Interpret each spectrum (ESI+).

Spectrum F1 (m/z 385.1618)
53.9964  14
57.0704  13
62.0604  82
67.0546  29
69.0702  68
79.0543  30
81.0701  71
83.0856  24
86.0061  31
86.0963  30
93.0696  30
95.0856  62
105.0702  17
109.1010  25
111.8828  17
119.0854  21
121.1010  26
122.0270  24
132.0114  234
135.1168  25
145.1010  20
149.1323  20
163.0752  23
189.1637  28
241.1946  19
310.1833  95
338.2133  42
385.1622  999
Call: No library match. Tentative formulas, best first: C18H29N2O3S2+ 0.14. By mass alone: 149.1323 C11H17+, 145.1010 C11H13+, 135.1168 C10H15+, 121.1010 C9H13+, 119.0854 C9H11+, 109.1010 C8H13+, 105.0702 C8H9+, 95.0856 C7H11+, 93.0696 C7H9+, 86.0963 C5H12N+, 83.0856 C6H11+, 81.0701 C6H9+, 79.0543 C6H7+, 69.0702 C5H9+, 67.0546 C5H7+, 62.0604 C2H8NO+, 57.0704 C4H9+. Observed at 5.4 min.

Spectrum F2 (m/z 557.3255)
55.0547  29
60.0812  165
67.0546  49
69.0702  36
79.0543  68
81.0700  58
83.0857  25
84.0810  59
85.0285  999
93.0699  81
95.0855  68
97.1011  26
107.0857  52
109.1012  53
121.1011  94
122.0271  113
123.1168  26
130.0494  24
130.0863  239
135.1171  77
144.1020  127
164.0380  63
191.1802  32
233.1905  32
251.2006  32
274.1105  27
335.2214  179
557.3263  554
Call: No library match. Tentative formulas, best first: C28H49N2O7S+ 0.15. By mass alone: 144.1020 C7H14NO2+, 135.1171 C10H15+, 130.0863 C6H12NO2+, 121.1011 C9H13+, 109.1012 C8H13+, 107.0857 C8H11+, 95.0855 C7H11+, 93.0699 C7H9+, 85.0285 C4H5O2+, 84.0810 C5H10N+, 81.0700 C6H9+, 79.0543 C6H7+, 60.0812 C3H10N+. Often a marker: 85.0285 (the acylcarnitine marker); isomers are possible. Observed at 5.2 min.

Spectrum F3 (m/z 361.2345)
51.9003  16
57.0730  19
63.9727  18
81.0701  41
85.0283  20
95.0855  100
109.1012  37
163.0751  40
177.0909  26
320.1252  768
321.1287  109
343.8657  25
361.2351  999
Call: Tentative composition C20H34NaO4+. Another ion of the same compound would help confirm this. Observed at 5.4 min.

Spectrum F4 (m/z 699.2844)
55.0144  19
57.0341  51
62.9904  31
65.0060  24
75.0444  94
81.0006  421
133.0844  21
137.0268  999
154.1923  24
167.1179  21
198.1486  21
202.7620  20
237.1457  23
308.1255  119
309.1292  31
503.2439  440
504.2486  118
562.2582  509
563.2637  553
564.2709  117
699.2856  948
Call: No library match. No formula scored well. By mass alone: 75.0444 C3H7O2+, 57.0341 C3H5O+. Observed at 5.3 min.

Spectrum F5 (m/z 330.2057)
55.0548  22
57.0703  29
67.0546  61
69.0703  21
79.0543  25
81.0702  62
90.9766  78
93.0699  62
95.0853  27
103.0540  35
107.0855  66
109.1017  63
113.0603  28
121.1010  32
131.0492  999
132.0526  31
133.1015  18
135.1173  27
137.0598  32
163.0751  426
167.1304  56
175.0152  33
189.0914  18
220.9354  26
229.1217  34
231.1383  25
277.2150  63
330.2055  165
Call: Tentative composition C20H28NO3+. Observed at 5.4 min.
Peaks:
m/z 67.0546 C5H7+
m/z 81.0702 C6H9+
m/z 93.0699 C7H9+
m/z 107.0855 C8H11+
m/z 109.1017 C8H13+
m/z 131.0492 C9H7O+
m/z 163.0751 C10H11O2+
m/z 330.2055 precursor

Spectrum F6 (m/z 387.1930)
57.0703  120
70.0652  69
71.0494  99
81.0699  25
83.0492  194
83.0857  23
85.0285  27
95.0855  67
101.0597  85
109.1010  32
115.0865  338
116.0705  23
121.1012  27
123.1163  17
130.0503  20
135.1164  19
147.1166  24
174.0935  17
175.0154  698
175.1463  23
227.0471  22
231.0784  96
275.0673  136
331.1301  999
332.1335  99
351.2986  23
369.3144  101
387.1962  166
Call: Tentative composition C21H27N2O5+. Observed at 5.4 min.
Peaks:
m/z 57.0703 C4H9+
m/z 70.0652 C4H8N+
m/z 71.0494 C4H7O+
m/z 83.0492 C5H7O+
m/z 95.0855 C7H11+
m/z 101.0597 C5H9O2+
m/z 115.0865 C5H11N2O+
m/z 275.0673 C13H11N2O5+
m/z 331.1301 C17H19N2O5+ (loss of C4H8)

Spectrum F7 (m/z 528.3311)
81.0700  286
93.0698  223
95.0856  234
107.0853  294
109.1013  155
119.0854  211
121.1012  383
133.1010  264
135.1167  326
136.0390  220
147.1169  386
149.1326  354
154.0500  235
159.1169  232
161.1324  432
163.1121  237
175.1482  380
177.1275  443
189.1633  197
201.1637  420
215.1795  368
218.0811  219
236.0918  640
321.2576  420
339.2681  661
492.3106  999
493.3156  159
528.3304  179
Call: [M+H]+ of C31H45NO6; a weak lead is CC(CCC(=O)Nc1ccc(O)c(C(=O)O)c1)C1CCC2C3C(O)CC4CC(O)CCC4(C)C3CCC12C or something close to it. Class: Steroids and steroid derivatives. Observed at 5.3 min.
Peaks:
m/z 81.0700 C6H9+
m/z 93.0698 C7H9+
m/z 95.0856 C7H11+
m/z 107.0853 C8H11+
m/z 109.1013 C8H13+
m/z 119.0854 C9H11+
m/z 121.1012 C9H13+
m/z 133.1010 C10H13+
m/z 135.1167 C10H15+
m/z 136.0390 C7H6NO2+
m/z 147.1169 C11H15+
m/z 149.1326 C11H17+
m/z 154.0500 C7H8NO3+
m/z 159.1169 C12H15+
m/z 161.1324 C12H17+
m/z 163.1121 C11H15O+
m/z 175.1482 C13H19+
m/z 177.1275 C12H17O+
m/z 189.1633 C14H21+
m/z 201.1637 C15H21+
m/z 215.1795 C16H23+
m/z 218.0811 C12H12NO3+
m/z 236.0918 C12H14NO4+
m/z 321.2576 C24H33+
m/z 339.2681 C24H35O+
m/z 492.3106 C31H42NO4+ (loss of 2 H2O)
m/z 528.3304 precursor
Candidates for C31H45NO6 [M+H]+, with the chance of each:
CC(CCC(=O)Nc1ccc(O)c(C(=O)O)c1)C1CCC2C3C(O)CC4CC(O)CCC4(C)C3CCC12C: 38%
something else: 62%

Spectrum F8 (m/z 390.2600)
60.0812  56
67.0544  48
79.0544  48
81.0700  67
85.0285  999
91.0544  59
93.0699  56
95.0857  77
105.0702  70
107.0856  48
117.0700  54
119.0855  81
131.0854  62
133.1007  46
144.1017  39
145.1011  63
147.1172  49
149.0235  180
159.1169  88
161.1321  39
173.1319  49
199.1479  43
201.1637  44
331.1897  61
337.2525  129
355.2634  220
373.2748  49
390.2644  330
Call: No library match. Tentative formulas, best first: C18H36N3O6+ 0.14. By mass alone: 159.1169 C12H15+, 145.1011 C11H13+, 131.0854 C10H11+, 119.0855 C9H11+, 117.0700 C9H9+, 105.0702 C8H9+, 95.0857 C7H11+, 93.0699 C7H9+, 91.0544 C7H7+, 85.0285 C4H5O2+, 81.0700 C6H9+, 60.0812 C3H10N+. Often a marker: 85.0285 (the acylcarnitine marker); isomers are possible. Observed at 5.3 min.

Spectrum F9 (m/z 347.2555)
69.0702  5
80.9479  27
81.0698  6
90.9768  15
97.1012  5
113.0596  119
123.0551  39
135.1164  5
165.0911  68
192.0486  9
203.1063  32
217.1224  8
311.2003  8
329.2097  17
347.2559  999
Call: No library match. No formula scored well. By mass alone: 123.0551 C6H7N2O+, 113.0596 C6H9O2+. Observed at 5.4 min.

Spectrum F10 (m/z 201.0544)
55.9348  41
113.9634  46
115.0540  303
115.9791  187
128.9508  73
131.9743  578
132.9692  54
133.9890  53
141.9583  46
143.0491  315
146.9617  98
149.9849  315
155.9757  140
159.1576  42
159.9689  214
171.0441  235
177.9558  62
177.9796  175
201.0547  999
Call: Tentative composition C12H9O3+. The call may need more than this one scan. Observed at 5.3 min.

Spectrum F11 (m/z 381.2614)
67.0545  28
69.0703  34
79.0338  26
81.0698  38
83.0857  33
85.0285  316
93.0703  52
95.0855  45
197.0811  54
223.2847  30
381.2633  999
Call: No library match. Tentative formulas, best first: C22H37O5+ 0.42. By mass alone: 95.0855 C7H11+, 93.0703 C7H9+, 85.0285 C4H5O2+, 83.0857 C6H11+, 81.0698 C6H9+, 69.0703 C5H9+, 67.0545 C5H7+. Observed at 5.4 min.

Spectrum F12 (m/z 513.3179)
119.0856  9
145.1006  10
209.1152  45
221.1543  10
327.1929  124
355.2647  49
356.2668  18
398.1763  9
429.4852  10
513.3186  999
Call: Tentative composition C29H46NaO6+. Observed at 5.3 min.
Peaks:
m/z 119.0856 C9H11+
m/z 145.1006 C11H13+
m/z 209.1152 C10H18NaO3+
m/z 221.1543 C14H21O2+
m/z 327.1929 C19H28NaO3+
m/z 355.2647 C24H35O2+
m/z 513.3186 precursor

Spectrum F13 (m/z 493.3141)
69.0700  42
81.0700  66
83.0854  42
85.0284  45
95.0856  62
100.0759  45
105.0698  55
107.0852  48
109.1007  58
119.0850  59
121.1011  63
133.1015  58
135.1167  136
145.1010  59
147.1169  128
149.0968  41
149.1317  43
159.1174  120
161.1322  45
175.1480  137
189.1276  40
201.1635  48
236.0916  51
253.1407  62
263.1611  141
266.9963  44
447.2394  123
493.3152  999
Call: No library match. No formula scored well. By mass alone: 161.1322 C12H17+, 159.1174 C12H15+, 149.0968 C10H13O+, 147.1169 C11H15+, 145.1010 C11H13+, 135.1167 C10H15+, 133.1015 C10H13+, 121.1011 C9H13+, 119.0850 C9H11+, 109.1007 C8H13+, 107.0852 C8H11+, 105.0698 C8H9+, 100.0759 C5H10NO+, 95.0856 C7H11+, 85.0284 C4H5O2+, 83.0854 C6H11+, 81.0700 C6H9+, 69.0700 C5H9+. Observed at 5.3 min.

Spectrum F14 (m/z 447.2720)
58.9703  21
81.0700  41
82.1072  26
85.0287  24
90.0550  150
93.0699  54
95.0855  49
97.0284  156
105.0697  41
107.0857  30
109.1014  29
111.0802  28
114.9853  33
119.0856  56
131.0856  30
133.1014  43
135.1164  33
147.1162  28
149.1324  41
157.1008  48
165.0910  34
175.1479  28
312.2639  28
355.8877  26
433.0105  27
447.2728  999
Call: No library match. No formula scored well. By mass alone: 157.1008 C12H13+, 149.1324 C11H17+, 147.1162 C11H15+, 135.1164 C10H15+, 133.1014 C10H13+, 131.0856 C10H11+, 119.0856 C9H11+, 109.1014 C8H13+, 107.0857 C8H11+, 105.0697 C8H9+, 97.0284 C5H5O2+, 95.0855 C7H11+, 93.0699 C7H9+, 90.0550 C3H8NO2+, 85.0287 C4H5O2+, 81.0700 C6H9+. Observed at 5.2 min.

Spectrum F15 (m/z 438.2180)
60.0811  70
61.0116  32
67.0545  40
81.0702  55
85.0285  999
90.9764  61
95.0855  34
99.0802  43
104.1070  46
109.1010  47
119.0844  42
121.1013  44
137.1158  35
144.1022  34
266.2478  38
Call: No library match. Tentative formulas, best first: C27H33ClNO2+ 0.08. By mass alone: 85.0285 C4H5O2+, 81.0702 C6H9+, 60.0811 C3H10N+. Often a marker: 85.0285 (the acylcarnitine marker); isomers are possible. Observed at 5.4 min.

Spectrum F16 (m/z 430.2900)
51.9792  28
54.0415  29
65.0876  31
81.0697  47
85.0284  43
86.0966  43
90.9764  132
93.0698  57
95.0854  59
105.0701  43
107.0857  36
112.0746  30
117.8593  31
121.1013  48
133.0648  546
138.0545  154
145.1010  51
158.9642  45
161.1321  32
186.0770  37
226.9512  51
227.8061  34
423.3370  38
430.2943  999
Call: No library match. Tentative formulas, best first: C21H40N3O6+ 0.18. By mass alone: 161.1321 C12H17+, 145.1010 C11H13+, 121.1013 C9H13+, 107.0857 C8H11+, 105.0701 C8H9+, 95.0854 C7H11+, 93.0698 C7H9+, 86.0966 C5H12N+, 85.0284 C4H5O2+, 81.0697 C6H9+. Observed at 5.4 min.

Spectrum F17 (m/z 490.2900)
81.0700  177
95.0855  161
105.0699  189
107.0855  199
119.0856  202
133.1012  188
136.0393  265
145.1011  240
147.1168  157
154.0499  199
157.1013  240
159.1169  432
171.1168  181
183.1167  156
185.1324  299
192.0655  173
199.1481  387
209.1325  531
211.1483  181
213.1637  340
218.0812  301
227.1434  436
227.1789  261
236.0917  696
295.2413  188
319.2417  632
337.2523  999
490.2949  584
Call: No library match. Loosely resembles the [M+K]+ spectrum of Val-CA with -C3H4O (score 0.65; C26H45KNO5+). Tentative formulas, best first: C26H40N3O6+ 0.37. By mass alone: 171.1168 C13H15+, 159.1169 C12H15+, 157.1013 C12H13+, 154.0499 C7H8NO3+, 147.1168 C11H15+, 145.1011 C11H13+, 133.1012 C10H13+, 119.0856 C9H11+, 107.0855 C8H11+, 105.0699 C8H9+, 95.0855 C7H11+, 81.0700 C6H9+. Observed at 5.2 min.

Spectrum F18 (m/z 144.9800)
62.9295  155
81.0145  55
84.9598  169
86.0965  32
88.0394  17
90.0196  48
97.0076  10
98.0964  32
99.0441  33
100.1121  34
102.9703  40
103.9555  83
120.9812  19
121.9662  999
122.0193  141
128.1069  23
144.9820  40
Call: Reads as inorganic or metal-containing ion. Observed at 5.1 min.

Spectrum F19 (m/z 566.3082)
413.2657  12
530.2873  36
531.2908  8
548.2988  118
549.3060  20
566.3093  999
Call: Ion C31H45NNaO7+, likely [M+Na]+ of C31H45NO7; structure open. Class: Steroids and steroid derivatives. Observed at 5.2 min.
Peaks:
m/z 413.2657 C24H38NaO4+
m/z 548.2988 C31H43NNaO6+ (loss of H2O)
m/z 549.3060 C31H44NNaO6+•
m/z 566.3093 precursor
Candidates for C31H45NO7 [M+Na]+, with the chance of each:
CC(CCC(=O)Nc1ccc(O)c(C(=O)O)c1)C1CCC2C3C(O)CC4CC(O)CCC4(C)C3CC(O)C12C (in silico): 12%
CC(CCC(=O)Nc1ccc(C(=O)O)c(O)c1)C1CCC2C3C(O)CC4CC(O)CCC4(C)C3CC(O)C12C (in silico): 4%
something else: 84%

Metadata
Organism: Homo sapiens
Mass spectrometer: Q Exactive
Preparation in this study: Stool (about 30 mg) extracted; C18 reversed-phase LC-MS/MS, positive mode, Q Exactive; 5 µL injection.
Sample: clinical group: inflammatory bowel disease; material: feces; method: C18 reversed-phase, positive mode, Q Exactive
Dataset: SEED - Hyperbaric
Keywords: stool
